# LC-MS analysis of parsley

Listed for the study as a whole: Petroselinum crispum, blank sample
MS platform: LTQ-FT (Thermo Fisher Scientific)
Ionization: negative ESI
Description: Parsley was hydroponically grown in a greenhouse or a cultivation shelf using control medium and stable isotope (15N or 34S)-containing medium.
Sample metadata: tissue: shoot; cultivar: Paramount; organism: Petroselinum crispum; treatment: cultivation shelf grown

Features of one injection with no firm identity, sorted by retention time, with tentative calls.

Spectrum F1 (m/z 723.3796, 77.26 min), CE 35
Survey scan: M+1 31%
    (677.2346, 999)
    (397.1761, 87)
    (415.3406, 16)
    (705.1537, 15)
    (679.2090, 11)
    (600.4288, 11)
Ion formula probably C34H59O16-. A better scan would help confirm this. Some main peaks are unassigned, so the spectrum may be mixed.

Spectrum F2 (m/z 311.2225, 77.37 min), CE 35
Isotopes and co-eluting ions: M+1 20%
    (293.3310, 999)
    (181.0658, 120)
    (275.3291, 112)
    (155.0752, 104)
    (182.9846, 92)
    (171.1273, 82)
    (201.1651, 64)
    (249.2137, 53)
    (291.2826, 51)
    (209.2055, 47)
Ion formula probably C18H31O4-. Some main peaks are unassigned, so the spectrum may be mixed.

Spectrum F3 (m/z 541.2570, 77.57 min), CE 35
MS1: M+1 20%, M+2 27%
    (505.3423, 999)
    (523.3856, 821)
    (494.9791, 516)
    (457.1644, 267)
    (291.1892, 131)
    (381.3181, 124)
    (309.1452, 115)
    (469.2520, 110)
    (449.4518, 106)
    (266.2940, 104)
Ion formula probably C28H42ClO8-. This ion alone may not settle the call. Some main peaks are unassigned, so the spectrum may be mixed.

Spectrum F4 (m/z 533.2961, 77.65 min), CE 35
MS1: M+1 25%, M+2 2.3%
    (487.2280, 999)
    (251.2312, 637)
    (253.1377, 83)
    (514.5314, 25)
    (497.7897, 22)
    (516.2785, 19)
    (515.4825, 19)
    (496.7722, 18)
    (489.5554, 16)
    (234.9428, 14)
Ion formula C26H45O11-; adduct and structure open. A better scan would help confirm this. Some main peaks are unassigned, so the spectrum may be mixed.

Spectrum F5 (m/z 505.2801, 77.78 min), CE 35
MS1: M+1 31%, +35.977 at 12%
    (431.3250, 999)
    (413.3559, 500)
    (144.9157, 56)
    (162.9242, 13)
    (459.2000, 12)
Ion formula C28H41O8-; adduct and structure open. A better scan would help confirm this. Some main peaks are unassigned, so the spectrum may be mixed.

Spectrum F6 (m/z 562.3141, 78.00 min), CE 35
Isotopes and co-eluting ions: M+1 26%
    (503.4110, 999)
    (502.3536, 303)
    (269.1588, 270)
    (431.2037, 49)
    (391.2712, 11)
Ion formula probably C27H49NO9P-. A better scan would help confirm this. Some main peaks are unassigned, so the spectrum may be mixed.

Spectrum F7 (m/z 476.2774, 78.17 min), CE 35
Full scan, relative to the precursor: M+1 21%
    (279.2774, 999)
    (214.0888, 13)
Ion formula C23H43NO7P-; adduct and structure open. A better scan would help confirm this.

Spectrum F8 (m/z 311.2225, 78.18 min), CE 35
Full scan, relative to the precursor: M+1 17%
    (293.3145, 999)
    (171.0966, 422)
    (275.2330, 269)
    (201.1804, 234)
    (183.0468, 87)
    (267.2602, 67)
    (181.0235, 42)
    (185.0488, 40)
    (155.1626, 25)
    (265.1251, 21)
Ion formula probably C18H31O4-. Some main peaks are unassigned, so the spectrum may be mixed.

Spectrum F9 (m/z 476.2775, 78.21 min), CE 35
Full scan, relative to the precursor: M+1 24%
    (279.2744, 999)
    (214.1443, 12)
Ion formula C23H43NO7P-; adduct and structure open. A better scan would help confirm this.

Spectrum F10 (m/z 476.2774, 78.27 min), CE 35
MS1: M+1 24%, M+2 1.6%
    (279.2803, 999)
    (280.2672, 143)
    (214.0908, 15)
Ion formula C23H43NO7P-; adduct and structure open. A better scan would help confirm this.

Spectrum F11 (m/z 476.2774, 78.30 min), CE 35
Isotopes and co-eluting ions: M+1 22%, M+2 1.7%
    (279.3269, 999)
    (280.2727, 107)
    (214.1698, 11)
Ion formula C23H43NO7P-; adduct and structure open. A better scan would help confirm this.

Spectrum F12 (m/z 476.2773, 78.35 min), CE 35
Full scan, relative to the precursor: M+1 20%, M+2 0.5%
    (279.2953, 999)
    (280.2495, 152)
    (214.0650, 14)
Ion formula C23H43NO7P-; adduct and structure open. A better scan would help confirm this.

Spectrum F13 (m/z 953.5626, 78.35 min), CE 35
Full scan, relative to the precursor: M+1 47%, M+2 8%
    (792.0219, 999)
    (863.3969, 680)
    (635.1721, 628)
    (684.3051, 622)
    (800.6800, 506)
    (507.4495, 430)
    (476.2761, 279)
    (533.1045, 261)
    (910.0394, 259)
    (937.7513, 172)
Ion formula probably C46H87N2O14P2-. This ion alone may not settle the call. Some main peaks are unassigned, so the spectrum may be mixed.

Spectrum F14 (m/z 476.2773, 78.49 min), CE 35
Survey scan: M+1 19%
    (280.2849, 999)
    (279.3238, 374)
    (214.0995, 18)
Ion formula C23H43NO7P-; adduct and structure open. A better scan would help confirm this.

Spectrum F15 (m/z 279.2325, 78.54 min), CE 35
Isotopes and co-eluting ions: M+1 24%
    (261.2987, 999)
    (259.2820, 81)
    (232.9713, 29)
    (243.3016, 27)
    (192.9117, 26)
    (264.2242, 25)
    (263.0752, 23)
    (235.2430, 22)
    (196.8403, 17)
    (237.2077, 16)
Ion formula probably C18H31O2-. A better scan would help confirm this. Some main peaks are unassigned, so the spectrum may be mixed.

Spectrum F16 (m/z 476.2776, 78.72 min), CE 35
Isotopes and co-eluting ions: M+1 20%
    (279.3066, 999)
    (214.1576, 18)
A weak lead: LPE 18:2, C23H44NO7P, [M-H]-. A better scan would help confirm this. (p = 0.69).
Fragment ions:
  279.3066 C20H39-

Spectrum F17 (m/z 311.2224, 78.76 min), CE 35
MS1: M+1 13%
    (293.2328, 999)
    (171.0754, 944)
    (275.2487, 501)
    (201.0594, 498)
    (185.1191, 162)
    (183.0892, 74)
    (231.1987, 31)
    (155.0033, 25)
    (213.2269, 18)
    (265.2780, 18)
Ion formula probably C18H31O4-. Some main peaks are unassigned, so the spectrum may be mixed.

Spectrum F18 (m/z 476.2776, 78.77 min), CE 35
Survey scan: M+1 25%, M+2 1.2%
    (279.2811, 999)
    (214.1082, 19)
Ion formula C23H43NO7P-; adduct and structure open. A better scan would help confirm this.

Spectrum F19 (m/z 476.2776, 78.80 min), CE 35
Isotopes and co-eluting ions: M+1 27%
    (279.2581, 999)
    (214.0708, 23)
Ion formula C23H43NO7P-; adduct and structure open. A better scan would help confirm this.

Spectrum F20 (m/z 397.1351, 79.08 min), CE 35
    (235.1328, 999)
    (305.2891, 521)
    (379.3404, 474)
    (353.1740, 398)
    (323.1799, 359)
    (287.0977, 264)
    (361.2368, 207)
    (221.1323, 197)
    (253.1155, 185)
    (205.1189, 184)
Ion formula probably C15H25O12-. A better scan would help confirm this. Some main peaks are unassigned, so the spectrum may be mixed.

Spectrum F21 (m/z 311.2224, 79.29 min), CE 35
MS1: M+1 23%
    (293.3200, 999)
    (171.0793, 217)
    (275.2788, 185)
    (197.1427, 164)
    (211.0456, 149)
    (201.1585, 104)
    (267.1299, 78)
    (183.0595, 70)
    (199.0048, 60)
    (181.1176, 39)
Ion formula probably C18H31O4-. Some main peaks are unassigned, so the spectrum may be mixed.

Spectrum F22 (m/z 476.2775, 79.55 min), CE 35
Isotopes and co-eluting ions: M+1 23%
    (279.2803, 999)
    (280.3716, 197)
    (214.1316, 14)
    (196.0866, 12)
Ion formula C23H43NO7P-; adduct and structure open. A better scan would help confirm this.

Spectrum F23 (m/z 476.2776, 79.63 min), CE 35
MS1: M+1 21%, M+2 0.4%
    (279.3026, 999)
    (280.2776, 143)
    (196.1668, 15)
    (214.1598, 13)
Ion formula C23H43NO7P-; adduct and structure open. A better scan would help confirm this. Some main peaks are unassigned, so the spectrum may be mixed.

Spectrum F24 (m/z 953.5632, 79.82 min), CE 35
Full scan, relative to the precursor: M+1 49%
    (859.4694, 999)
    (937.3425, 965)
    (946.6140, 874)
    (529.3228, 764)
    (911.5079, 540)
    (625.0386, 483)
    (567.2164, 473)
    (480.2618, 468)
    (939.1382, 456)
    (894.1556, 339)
Ion formula probably C46H87N2O14P2-. This ion alone may not settle the call. Some main peaks are unassigned, so the spectrum may be mixed.

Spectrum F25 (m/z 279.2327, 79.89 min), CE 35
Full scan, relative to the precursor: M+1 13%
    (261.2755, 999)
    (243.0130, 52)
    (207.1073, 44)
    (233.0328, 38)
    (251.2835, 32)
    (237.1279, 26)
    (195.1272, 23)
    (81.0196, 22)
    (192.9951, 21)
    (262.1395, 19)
Ion formula probably C18H31O2-. Some main peaks are unassigned, so the spectrum may be mixed.

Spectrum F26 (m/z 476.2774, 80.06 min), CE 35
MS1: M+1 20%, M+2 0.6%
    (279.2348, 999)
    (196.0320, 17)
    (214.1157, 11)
Ion formula C23H43NO7P-; adduct and structure open. A better scan would help confirm this.

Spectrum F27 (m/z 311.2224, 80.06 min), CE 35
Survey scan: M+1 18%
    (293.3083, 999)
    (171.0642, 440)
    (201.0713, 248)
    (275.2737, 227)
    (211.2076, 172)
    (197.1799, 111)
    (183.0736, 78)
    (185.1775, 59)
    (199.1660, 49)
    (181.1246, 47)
Ion formula probably C18H31O4-. Some main peaks are unassigned, so the spectrum may be mixed.

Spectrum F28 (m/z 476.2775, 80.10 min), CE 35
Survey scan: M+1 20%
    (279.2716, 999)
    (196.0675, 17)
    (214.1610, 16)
Ion formula C23H43NO7P-; adduct and structure open. A better scan would help confirm this.

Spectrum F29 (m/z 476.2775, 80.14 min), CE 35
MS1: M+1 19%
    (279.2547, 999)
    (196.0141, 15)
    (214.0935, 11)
Ion formula C23H43NO7P-; adduct and structure open. A better scan would help confirm this.

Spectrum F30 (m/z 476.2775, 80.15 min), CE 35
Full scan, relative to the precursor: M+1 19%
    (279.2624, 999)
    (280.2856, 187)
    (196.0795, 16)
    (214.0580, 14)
Ion formula C23H43NO7P-; adduct and structure open. A better scan would help confirm this.

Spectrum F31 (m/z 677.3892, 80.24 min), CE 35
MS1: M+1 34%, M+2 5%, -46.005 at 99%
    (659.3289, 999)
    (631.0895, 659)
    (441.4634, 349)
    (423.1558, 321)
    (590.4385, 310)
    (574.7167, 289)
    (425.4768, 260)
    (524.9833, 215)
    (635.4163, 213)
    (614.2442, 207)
Ion formula probably C37H57O11-. A better scan would help confirm this. Some main peaks are unassigned, so the spectrum may be mixed.

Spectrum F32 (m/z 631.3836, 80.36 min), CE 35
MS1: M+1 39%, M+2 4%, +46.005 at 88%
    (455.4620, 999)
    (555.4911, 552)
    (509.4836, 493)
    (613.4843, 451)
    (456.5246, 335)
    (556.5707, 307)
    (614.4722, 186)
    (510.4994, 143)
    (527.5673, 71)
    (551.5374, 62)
Ion formula probably C36H55O9-. This ion alone may not settle the call. Some main peaks are unassigned, so the spectrum may be mixed.

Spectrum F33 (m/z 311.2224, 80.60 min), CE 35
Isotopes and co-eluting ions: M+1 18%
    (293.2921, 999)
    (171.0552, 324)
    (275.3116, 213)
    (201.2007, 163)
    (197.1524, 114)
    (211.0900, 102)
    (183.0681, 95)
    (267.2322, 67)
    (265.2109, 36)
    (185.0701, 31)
Ion formula probably C18H31O4-. A better scan would help confirm this. Some main peaks are unassigned, so the spectrum may be mixed.

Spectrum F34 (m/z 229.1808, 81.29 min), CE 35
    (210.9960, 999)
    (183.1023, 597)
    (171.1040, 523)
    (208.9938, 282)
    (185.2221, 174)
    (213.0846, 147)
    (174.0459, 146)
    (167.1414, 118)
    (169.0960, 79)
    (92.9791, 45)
Ion formula probably C13H25O3-. A better scan would help confirm this. Some main peaks are unassigned, so the spectrum may be mixed.
